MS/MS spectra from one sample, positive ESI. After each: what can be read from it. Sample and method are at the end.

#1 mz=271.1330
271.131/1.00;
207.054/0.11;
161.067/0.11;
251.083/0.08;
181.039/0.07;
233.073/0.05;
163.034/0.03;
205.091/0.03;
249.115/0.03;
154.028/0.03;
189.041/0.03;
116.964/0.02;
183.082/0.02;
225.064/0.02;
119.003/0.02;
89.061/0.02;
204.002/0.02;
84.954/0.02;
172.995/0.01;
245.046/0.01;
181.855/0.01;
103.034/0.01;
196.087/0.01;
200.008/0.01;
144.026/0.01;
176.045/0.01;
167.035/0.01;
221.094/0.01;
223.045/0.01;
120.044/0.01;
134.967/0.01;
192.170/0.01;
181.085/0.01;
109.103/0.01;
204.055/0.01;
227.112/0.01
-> Small ions: 109.103 C8H13+, 89.061 C4H9O2+. Commonly read as 89.061 (polyethylene glycol unit), though other structures fit. RT 2.2 min.

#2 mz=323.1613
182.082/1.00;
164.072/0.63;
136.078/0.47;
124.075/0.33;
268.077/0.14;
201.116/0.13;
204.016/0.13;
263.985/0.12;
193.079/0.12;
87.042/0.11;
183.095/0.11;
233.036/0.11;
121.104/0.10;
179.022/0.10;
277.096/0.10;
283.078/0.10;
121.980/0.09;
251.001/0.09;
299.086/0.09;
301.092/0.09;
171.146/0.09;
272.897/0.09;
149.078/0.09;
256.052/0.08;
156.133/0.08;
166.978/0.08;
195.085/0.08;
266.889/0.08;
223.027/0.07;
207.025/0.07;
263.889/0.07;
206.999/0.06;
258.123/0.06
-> Ion formula probably C16H23N2O5+. This spectrum alone may not be enough to confirm it. RT 2.0 min.
Fragment ions: 124.075: C7H10NO+; 164.072: C9H10NO2+; 182.082: C9H12NO3+; 193.079: C13H9N2+

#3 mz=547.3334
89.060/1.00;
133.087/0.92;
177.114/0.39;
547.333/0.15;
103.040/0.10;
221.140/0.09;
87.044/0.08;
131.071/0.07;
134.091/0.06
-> [M+H]+ of C24H50O13; best candidate, uncertain: dodecaethylene glycol, OCCOCCOCCOCCOCCOCCOCCOCCOCCOCCOCCOCCO. RT 2.3 min.
Fragment ions: 87.044: C4H7O2+; 89.060: C4H9O2+; 103.040: C4H7O3+; 131.071: C6H11O3+; 133.087: C6H13O3+; 177.114: C8H17O4+; 221.140: C10H21O5+; 547.333: precursor
Ranked candidates for C24H50O13 [M+H]+: dodecaethylene glycol, OCCOCCOCCOCCOCCOCCOCCOCCOCCOCCOCCOCCO, p=0.70; something else, p=0.30

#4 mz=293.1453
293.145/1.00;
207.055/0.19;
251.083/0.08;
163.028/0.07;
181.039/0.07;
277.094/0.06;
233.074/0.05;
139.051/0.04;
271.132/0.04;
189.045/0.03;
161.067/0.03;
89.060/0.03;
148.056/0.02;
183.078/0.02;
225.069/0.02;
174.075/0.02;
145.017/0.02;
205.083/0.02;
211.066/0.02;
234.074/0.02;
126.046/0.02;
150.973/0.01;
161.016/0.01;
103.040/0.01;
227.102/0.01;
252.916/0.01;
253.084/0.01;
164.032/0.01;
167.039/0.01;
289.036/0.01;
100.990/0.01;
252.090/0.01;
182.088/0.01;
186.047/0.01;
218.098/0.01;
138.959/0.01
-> Probably not a sample metabolite as such: calcium adduct ion, CaC10H27N3O2S+. RT 2.3 min.

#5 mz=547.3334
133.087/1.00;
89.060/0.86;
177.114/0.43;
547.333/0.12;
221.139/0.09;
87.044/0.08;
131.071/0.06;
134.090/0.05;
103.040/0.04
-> [M+H]+ of C24H50O13, probably dodecaethylene glycol, OCCOCCOCCOCCOCCOCCOCCOCCOCCOCCOCCOCCO. Likely class: Organooxygen compounds. RT 2.3 min.
Fragment ions: 87.044: C4H7O2+; 89.060: C4H9O2+ (*CCOCCO); 103.040: C4H7O3+; 131.071: C6H11O3+; 133.087: C6H13O3+ (*CCOCCOCCO); 177.114: C8H17O4+ (*CCOCCOCCOCCO); 221.139: C10H21O5+ (*CCOCCOCCOCCOCCO); 547.333: precursor
Ranked candidates for C24H50O13 [M+H]+: dodecaethylene glycol, OCCOCCOCCOCCOCCOCCOCCOCCOCCOCCOCCOCCO, p=0.70; something else, p=0.30

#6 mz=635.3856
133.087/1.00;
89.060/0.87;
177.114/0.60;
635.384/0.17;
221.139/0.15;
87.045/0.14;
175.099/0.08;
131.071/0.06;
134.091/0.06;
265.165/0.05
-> [M+H]+ of C28H58O15; best candidate, uncertain: HO-PEG14-OH, OCCOCCOCCOCCOCCOCCOCCOCCOCCOCCOCCOCCOCCOCCO. RT 2.4 min.
Fragment ions: 87.045: C4H7O2+; 89.060: C4H9O2+; 131.071: C6H11O3+; 133.087: C6H13O3+; 175.099: C8H15O4+; 177.114: C8H17O4+; 221.139: C10H21O5+; 265.165: C12H25O6+; 635.384: precursor
Ranked candidates for C28H58O15 [M+H]+: HO-PEG14-OH, OCCOCCOCCOCCOCCOCCOCCOCCOCCOCCOCCOCCOCCOCCO, p=0.68; something else, p=0.32

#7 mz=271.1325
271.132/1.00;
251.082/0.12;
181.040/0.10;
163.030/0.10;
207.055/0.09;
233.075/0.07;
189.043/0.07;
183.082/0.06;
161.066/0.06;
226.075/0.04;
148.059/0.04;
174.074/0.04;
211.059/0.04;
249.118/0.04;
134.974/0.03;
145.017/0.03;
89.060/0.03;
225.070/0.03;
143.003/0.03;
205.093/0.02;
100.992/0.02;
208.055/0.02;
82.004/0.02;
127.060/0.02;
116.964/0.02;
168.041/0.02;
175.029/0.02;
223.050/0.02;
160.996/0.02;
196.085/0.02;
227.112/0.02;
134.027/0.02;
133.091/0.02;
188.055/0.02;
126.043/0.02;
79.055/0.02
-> Precursor loses C2H7N to 226.075. Small ions: 89.060 C4H9O2+, 79.055 C6H7+. Commonly read as 89.060 (polyethylene glycol unit), though other structures fit. RT 2.2 min.

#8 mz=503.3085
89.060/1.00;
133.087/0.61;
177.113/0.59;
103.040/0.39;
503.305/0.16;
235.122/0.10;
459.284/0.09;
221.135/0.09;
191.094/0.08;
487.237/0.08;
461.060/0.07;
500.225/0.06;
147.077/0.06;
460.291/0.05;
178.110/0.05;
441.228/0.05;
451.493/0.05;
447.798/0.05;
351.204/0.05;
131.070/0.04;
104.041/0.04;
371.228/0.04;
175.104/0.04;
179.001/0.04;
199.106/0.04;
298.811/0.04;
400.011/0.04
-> [M+H]+ of C22H46O12, probably undecaethylene glycol, OCCOCCOCCOCCOCCOCCOCCOCCOCCOCCOCCO. RT 1.9 min.
Fragment ions: 89.060: C4H9O2+ (*CCOCCO); 103.040: C4H7O3+; 131.070: C6H11O3+; 133.087: C6H13O3+ (*CCOCCOCCO); 177.113: C8H17O4+ (*CCOCCOCCOCCO); 191.094: C8H15O5+; 221.135: C17H17+; 371.228: C16H35O9+ (*OCCOCCOCCOCCOCCOCCOCCOCCO); 459.284: C20H43O11+; 503.305: precursor
Ranked candidates for C22H46O12 [M+H]+: undecaethylene glycol, OCCOCCOCCOCCOCCOCCOCCOCCOCCOCCOCCO, p=0.75; something else, p=0.25

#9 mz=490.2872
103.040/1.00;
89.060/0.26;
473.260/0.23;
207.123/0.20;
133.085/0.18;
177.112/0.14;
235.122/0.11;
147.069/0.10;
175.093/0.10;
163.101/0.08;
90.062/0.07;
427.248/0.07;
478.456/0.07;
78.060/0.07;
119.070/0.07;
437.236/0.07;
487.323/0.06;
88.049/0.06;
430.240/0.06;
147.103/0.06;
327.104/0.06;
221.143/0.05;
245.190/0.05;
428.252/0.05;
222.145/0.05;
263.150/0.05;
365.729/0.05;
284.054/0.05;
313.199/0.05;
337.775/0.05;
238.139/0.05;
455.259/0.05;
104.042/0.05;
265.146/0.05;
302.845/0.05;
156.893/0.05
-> Ion formula probably C20H44NO12+. RT 1.9 min.
Fragment ions: 89.060: C4H9O2+; 103.040: C4H7O3+; 119.070: C5H11O3+; 147.103: C7H15O3+; 177.112: C8H17O4+; 207.123: C9H19O5+; 245.190: C17H25O+; 263.150: C12H23O6+; 265.146: C15H21O4+; 428.252: C18H38NO10+; 473.260: C20H41O12+

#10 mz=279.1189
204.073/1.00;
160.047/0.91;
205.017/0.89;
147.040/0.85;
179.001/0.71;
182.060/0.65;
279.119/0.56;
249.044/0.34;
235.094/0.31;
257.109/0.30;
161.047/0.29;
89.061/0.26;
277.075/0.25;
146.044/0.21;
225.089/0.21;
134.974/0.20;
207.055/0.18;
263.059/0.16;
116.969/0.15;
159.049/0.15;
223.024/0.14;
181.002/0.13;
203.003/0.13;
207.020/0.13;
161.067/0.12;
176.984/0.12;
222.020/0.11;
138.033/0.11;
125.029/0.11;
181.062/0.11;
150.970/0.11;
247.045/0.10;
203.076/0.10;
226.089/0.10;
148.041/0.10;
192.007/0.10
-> Precursor loses 3 H2O to 225.089. Small ions: 89.061 C4H9O2+. Commonly read as 89.061 (polyethylene glycol unit), though other structures fit. RT 2.2 min.

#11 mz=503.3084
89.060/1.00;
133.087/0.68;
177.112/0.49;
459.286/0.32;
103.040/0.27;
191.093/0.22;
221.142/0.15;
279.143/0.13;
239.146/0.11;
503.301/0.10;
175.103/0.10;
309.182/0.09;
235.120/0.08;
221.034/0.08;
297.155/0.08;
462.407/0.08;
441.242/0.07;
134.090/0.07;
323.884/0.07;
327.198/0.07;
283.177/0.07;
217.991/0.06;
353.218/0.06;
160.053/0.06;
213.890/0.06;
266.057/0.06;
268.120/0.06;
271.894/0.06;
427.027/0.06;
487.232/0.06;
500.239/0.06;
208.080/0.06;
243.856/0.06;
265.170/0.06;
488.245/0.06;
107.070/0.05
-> [M+H]+ of C22H46O12, probably undecaethylene glycol, OCCOCCOCCOCCOCCOCCOCCOCCOCCOCCOCCO. RT 1.9 min.
Fragment ions: 89.060: C4H9O2+ (*CCOCCO); 103.040: C4H7O3+; 107.070: C4H11O3+ (*OCCOCCO); 133.087: C6H13O3+ (*CCOCCOCCO); 177.112: C8H17O4+ (*CCOCCOCCOCCO); 191.093: C8H15O5+; 221.142: C10H21O5+ (*CCOCCOCCOCCOCCO); 235.120: C10H19O6+; 239.146: C17H19O+; 283.177: C12H27O7+ (*OCCOCCOCCOCCOCCOCCO); 297.155: C12H25O8+; 353.218: C16H33O8+ (*CCOCCOCCOCCOCCOCCOCCOCCO); 459.286: C20H43O11+
Ranked candidates for C22H46O12 [M+H]+: undecaethylene glycol, OCCOCCOCCOCCOCCOCCOCCOCCOCCOCCOCCO, p=0.83; something else, p=0.17

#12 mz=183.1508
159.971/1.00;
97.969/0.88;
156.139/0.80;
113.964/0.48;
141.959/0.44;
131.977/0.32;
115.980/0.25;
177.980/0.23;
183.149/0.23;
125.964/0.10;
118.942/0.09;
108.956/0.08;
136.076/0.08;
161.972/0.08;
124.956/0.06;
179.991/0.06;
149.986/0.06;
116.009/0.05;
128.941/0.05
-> Likely formula C10H18N2O ([M+H]+, ion C10H19N2O+). Much of the strong signal is not assigned to this ion. RT 2.2 min.

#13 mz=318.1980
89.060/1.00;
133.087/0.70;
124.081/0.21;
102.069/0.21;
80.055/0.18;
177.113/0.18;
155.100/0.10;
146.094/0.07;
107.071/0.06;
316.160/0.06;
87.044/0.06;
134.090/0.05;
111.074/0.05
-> Small ions: 107.071 C4H11O3+, 89.060 C4H9O2+, 87.044 C4H7O2+. Commonly read as 89.060 (polyethylene glycol unit), though other structures fit. RT 2.4 min.

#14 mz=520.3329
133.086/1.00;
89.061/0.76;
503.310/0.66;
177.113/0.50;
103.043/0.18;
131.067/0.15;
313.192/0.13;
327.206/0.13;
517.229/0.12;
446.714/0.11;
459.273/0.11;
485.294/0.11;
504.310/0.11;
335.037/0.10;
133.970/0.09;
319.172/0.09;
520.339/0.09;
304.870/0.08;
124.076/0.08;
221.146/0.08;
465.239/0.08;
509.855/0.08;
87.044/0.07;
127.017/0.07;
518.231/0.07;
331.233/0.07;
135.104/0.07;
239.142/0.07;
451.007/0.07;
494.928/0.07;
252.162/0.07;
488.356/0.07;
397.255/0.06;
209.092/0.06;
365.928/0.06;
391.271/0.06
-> [M+NH4]+ of C22H46O12, probably undecaethylene glycol, OCCOCCOCCOCCOCCOCCOCCOCCOCCOCCOCCO. RT 1.9 min.
Fragment ions: 87.044: C4H7O2+; 89.061: C4H9O2+ (*CCOCCO); 133.086: C6H13O3+ (*CCOCCOCCO); 135.104: C6H15O3+ (*CCOCCOCCO); 177.113: C8H17O4+ (*CCOCCOCCOCCO); 239.142: C17H19O+; 252.162: C14H22NO3+; 327.206: C14H31O8+ (*OCCOCCOCCOCCOCCOCCOCCO); 391.271: C20H39O7+; 485.294: C22H45O11+; 503.310: C22H47O12+; 520.339: precursor
Ranked candidates for C22H46O12 [M+NH4]+: undecaethylene glycol, OCCOCCOCCOCCOCCOCCOCCOCCOCCOCCOCCO, p=0.85; something else, p=0.15

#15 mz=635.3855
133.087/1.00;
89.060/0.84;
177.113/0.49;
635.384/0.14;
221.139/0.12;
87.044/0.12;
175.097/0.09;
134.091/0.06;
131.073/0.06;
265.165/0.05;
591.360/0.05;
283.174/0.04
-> [M+H]+ of C28H58O15, probably HO-PEG14-OH, OCCOCCOCCOCCOCCOCCOCCOCCOCCOCCOCCOCCOCCOCCO. RT 2.4 min.
Fragment ions: 87.044: C4H7O2+; 89.060: C4H9O2+ (*CCOCCO); 133.087: C6H13O3+ (*CCOCCOCCO); 175.097: C8H15O4+; 177.113: C8H17O4+ (*CCOCCOCCOCCO); 221.139: C10H21O5+ (*CCOCCOCCOCCOCCO); 265.165: C12H25O6+ (*CCOCCOCCOCCOCCOCCO); 283.174: C12H27O7+ (*OCCOCCOCCOCCOCCOCCO); 591.360: C26H55O14+; 635.384: precursor
Ranked candidates for C28H58O15 [M+H]+: HO-PEG14-OH, OCCOCCOCCOCCOCCOCCOCCOCCOCCOCCOCCOCCOCCOCCO, p=0.80; something else, p=0.20

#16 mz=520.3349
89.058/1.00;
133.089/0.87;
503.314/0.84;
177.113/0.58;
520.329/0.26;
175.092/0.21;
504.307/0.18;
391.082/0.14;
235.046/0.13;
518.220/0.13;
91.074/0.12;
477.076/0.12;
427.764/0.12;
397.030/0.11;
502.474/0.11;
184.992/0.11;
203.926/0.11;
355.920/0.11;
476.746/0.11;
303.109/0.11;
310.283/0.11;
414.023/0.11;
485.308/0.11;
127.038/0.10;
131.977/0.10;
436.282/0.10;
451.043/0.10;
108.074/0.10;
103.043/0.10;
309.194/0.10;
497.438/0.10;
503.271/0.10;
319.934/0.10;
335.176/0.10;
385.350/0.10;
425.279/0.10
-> Ion formula probably C22H50NO12+. RT 2.0 min.

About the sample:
Organism or sample type: Homo sapiens
Mass spectrometer: maXis
Preparation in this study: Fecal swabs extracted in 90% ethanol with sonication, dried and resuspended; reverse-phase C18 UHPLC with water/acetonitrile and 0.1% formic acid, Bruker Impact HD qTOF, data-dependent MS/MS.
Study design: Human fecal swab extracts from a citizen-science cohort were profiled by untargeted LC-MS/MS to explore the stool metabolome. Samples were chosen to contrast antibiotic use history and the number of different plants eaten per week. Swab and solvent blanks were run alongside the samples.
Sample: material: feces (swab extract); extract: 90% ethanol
Dataset: AMG 500 09202016
